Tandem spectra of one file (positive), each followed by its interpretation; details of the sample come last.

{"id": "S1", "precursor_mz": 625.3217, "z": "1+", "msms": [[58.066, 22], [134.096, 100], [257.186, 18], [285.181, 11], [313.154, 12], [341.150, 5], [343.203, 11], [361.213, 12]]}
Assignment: Low-mass fragments fit 134.096 C9H12N+, 58.066 C3H8N+. Retention time: 301 s.

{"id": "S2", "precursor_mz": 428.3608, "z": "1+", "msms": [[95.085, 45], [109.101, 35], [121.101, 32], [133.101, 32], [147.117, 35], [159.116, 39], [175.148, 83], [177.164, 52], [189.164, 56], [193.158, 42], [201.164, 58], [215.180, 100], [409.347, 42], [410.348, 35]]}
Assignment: Low-mass fragments fit 147.117 C11H15+, 133.101 C10H13+, 121.101 C9H13+, 109.101 C8H13+, 95.085 C7H11+. Retention time: 502 s.

{"id": "S3", "precursor_mz": 205.0415, "z": "1+", "msms": [[138.011, 6], [141.070, 24, "C11H9+"], [142.078, 51, "C11H10+•"], [144.139, 92], [145.102, 10], [145.142, 17], [152.062, 8], [159.080, 6], [159.118, 8], [169.065, 21, "C12H9O+"], [170.072, 75, "C12H10O+•"], [177.046, 81, "C11H10Cl+"], [187.031, 11, "C12H8Cl+"], [205.041, 100, "C12H10ClO+ precursor"]]}
Assignment: Best ion formula, uncertain: C12H10ClO+. This ion alone may not settle the call. Retention time: 117 s.

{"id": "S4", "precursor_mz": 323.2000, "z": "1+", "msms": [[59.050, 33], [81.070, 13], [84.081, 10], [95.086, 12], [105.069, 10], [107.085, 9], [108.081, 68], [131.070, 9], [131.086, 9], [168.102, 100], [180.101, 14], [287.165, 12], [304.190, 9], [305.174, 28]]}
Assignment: Low-mass fragments fit 131.086 C10H11+, 108.081 C7H10N+, 107.085 C8H11+, 105.069 C8H9+, 95.086 C7H11+, 84.081 C5H10N+, 81.070 C6H9+, 59.050 C3H7O+. Retention time: 207 s.

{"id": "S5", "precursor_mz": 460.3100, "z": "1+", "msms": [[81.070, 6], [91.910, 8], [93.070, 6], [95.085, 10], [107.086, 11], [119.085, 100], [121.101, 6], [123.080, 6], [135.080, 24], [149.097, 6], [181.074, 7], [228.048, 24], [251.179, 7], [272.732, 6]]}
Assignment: Low-mass fragments fit 135.080 C9H11O+, 121.101 C9H13+, 119.085 C9H11+, 107.086 C8H11+, 95.085 C7H11+, 93.070 C7H9+, 81.070 C6H9+. Retention time: 319 s.

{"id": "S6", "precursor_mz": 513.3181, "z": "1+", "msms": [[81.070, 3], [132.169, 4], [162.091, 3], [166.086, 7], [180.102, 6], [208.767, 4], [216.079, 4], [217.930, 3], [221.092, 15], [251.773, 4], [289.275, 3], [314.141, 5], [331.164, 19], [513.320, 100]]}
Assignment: Low-mass fragments fit 81.070 C6H9+. Retention time: 258 s.

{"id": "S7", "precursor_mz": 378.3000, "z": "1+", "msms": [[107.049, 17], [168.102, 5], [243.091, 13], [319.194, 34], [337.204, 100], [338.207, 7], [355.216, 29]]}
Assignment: Ion formula C23H40NO3+; adduct and structure open. This scan alone may not settle the call. Some main peaks are unassigned, so the spectrum may be mixed. Retention time: 400 s.

{"id": "S8", "precursor_mz": 308.1120, "z": "1+", "msms": [[81.070, 17, "C6H9+"], [95.085, 16, "C7H11+"], [137.060, 39, "C8H9O2+"], [162.091, 22, "C10H12NO+"], [163.075, 17, "C10H11O2+"], [180.102, 16, "C10H14NO2+"], [216.102, 80, "C13H14NO2+"], [244.096, 32, "C14H14NO3+"], [262.107, 54, "C14H16NO4+"], [289.179, 22], [290.101, 42, "C15H16NO5+"], [290.182, 13], [290.211, 100], [308.114, 53, "C15H18NO6+ precursor"]]}
Assignment: Best ion formula, uncertain: C15H18NO6+. Retention time: 237 s.

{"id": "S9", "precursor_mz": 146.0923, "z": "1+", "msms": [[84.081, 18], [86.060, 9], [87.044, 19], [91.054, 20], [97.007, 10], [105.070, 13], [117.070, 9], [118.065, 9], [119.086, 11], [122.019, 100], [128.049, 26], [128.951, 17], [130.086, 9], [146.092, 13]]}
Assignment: Best ion formula, uncertain: C5H12N3O2+. The call may need more than this one scan. Retention time: 153 s.

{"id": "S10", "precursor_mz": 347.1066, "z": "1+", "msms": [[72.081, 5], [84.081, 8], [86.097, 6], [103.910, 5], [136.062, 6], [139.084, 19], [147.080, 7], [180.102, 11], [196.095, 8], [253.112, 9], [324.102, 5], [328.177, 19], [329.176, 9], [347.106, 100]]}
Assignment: Low-mass fragments fit 136.062 C5H6N5+, 86.097 C5H12N+, 84.081 C5H10N+, 72.081 C4H10N+. Retention time: 179 s.

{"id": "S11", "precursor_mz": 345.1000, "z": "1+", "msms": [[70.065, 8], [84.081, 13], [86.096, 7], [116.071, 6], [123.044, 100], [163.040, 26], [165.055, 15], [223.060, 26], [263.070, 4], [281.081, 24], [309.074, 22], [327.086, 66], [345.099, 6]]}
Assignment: Low-mass fragments fit 123.044 C7H7O2+, 116.071 C5H10NO2+, 86.096 C5H12N+, 84.081 C5H10N+, 70.065 C4H8N+. Retention time: 140 s.

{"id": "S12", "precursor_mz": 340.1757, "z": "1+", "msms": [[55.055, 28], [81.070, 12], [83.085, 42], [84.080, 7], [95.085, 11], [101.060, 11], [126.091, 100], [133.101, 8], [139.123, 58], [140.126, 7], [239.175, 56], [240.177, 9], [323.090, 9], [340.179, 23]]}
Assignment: Low-mass fragments fit 139.123 C8H15N2+, 133.101 C10H13+, 126.091 C7H12NO+, 101.060 C5H9O2+, 95.085 C7H11+, 84.080 C5H10N+, 83.085 C6H11+, 81.070 C6H9+, 55.055 C4H7+. Retention time: 208 s.

{"id": "S13", "precursor_mz": 196.0967, "z": "1+", "msms": [[72.937, 9], [79.054, 3, "C6H7+"], [81.070, 3, "C6H9+"], [93.070, 4, "C7H9+"], [108.081, 34, "C7H10N+"], [113.964, 32], [131.974, 14], [135.044, 3, "C8H7O2+"], [135.117, 4], [136.047, 4], [136.076, 29, "C8H10NO+"], [137.060, 4, "C8H9O2+"], [150.091, 6, "C9H12NO+"], [196.097, 100, "C10H14NO3+ precursor"]]}
Assignment: Ion C10H14NO3+, likely [M+H]+ of C10H13NO3; structure open. Retention time: 169 s.
Ranked candidates for C10H13NO3 [M+H]+: 0.50 3-(5-formyl-2,4-dimethyl-1H-pyrrol-3-yl)propanoic acid, Cc1[nH]c(C=O)c(C)c1CCC(=O)O | 0.07 methyl 3-(2-formyl-4-methyl-1H-pyrrol-3-yl)propanoate, COC(=O)CCc1c(C)c[nH]c1C=O | 0.06 3-(4-ethyl-5-formyl-1H-pyrrol-3-yl)propanoic acid, CCc1c(CCC(=O)O)c[nH]c1C=O | 0.37 other

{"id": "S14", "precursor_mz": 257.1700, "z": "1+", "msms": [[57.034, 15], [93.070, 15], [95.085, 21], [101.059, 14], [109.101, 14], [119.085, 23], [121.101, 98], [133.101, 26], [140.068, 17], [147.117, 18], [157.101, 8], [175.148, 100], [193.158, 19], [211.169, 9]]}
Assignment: Low-mass fragments fit 121.101 C9H13+, 109.101 C8H13+, 93.070 C7H9+, 57.034 C3H5O+. Retention time: 259 s.

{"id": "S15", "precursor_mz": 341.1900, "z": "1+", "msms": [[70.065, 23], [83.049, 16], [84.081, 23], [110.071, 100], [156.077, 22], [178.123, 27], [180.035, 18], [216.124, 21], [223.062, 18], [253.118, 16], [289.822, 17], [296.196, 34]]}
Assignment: Low-mass fragments fit 110.071 C5H8N3+, 84.081 C5H10N+, 83.049 C5H7O+, 70.065 C4H8N+. Retention time: 42 s.

{"id": "S16", "precursor_mz": 948.7183, "z": "1+", "msms": [[57.070, 14, "C4H9+"], [71.086, 21, "C5H11+"], [85.101, 11, "C6H13+"], [87.044, 8, "C4H7O2+"], [89.060, 100, "C4H9O2+"], [97.102, 8, "C7H13+"], [133.086, 46, "C6H13O3+"], [177.112, 8, "C8H17O4+"], [220.084, 6], [384.202, 7, "C19H30NO7+"], [498.312, 8], [540.863, 7], [571.839, 8], [618.504, 7]]}
Assignment: Ion C48H102NO16+, likely [M+NH4]+ of C48H98O16; structure open. Likely class: Organooxygen compounds. Retention time: 541 s.
Ranked candidates for C48H98O16 [M+NH4]+: 0.48 CCCCCCCCCCCCCCCCCCOCCOCCOCCOCCOCCOCCOCCOCCOCCOCCOCCOCCOCCOCCOCCO | 0.52 other

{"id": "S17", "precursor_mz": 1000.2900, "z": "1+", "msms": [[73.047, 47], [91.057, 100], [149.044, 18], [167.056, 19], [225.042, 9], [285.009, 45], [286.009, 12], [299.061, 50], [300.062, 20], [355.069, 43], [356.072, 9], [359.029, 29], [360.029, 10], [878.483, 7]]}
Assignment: Likely siloxane background ion. Retention time: 644 s.

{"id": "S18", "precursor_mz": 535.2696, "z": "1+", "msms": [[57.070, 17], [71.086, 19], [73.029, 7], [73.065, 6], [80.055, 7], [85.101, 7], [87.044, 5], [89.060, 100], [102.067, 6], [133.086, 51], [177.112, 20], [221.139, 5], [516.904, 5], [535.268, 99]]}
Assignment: Ranked ion formulas (unconfirmed): C32H39O7+ 0.30. Low-mass fragments fit 133.086 C6H13O3+, 89.060 C4H9O2+, 85.101 C6H13+, 73.065 C4H9O+, 73.029 C3H5O2+, 71.086 C5H11+, 57.070 C4H9+. Retention time: 495 s.

{"id": "S19", "precursor_mz": 627.3400, "z": "1+", "msms": [[86.097, 6, "C5H12N+"], [180.102, 45, "C10H14NO2+"], [280.849, 5], [299.140, 6, "C17H19N2O3+"], [301.156, 6], [359.160, 9, "C19H23N2O5+"], [372.204, 6], [377.172, 100, "C19H25N2O6+"], [378.172, 6], [466.235, 27], [484.244, 13, "C26H34N3O6+"], [502.255, 46, "C26H36N3O7+"], [516.630, 7], [622.392, 7]]}
Assignment: Best ion formula, uncertain: C33H47N4O8+. Retention time: 233 s.

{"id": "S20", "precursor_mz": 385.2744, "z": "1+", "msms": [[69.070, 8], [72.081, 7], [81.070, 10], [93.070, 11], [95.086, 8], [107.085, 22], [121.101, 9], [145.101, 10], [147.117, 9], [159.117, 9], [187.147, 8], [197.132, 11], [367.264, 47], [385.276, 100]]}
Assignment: Mass differences fit H2O to 367.264. Low-mass fragments fit 159.117 C12H15+, 147.117 C11H15+, 145.101 C11H13+, 121.101 C9H13+, 107.085 C8H11+, 95.086 C7H11+, 93.070 C7H9+, 81.070 C6H9+, 72.081 C4H10N+, 69.070 C5H9+. Retention time: 266 s.

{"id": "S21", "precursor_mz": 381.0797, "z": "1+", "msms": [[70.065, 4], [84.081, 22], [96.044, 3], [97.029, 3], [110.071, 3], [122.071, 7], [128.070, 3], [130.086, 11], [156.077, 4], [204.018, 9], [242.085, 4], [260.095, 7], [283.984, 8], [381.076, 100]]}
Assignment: Low-mass fragments fit 156.077 C6H10N3O2+, 130.086 C6H12NO2+, 128.070 C6H10NO2+, 122.071 C6H8N3+, 110.071 C5H8N3+, 97.029 C5H5O2+, 96.044 C5H6NO+, 84.081 C5H10N+, 70.065 C4H8N+. Retention time: 17 s.

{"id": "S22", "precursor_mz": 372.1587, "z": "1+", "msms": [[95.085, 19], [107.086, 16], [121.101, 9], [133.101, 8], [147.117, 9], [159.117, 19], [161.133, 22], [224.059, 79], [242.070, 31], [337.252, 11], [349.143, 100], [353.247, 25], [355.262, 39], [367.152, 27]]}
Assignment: Low-mass fragments fit 161.133 C12H17+, 159.117 C12H15+, 147.117 C11H15+, 133.101 C10H13+, 121.101 C9H13+, 107.086 C8H11+, 95.085 C7H11+. Retention time: 312 s.

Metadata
Sample origin: Mus musculus
Mass spectrometer: Q Exactive
Time: surgery
Strain: C57BL/6N
Latitude and longitude as deposited: 42.06 N, 87.67 W
Method: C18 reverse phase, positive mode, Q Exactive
Extract: methanol-water (1:1)
Sleep: sleep deprivation
Treatment: MV
Material: stool
Dataset: ONR Primary - Stool
Repository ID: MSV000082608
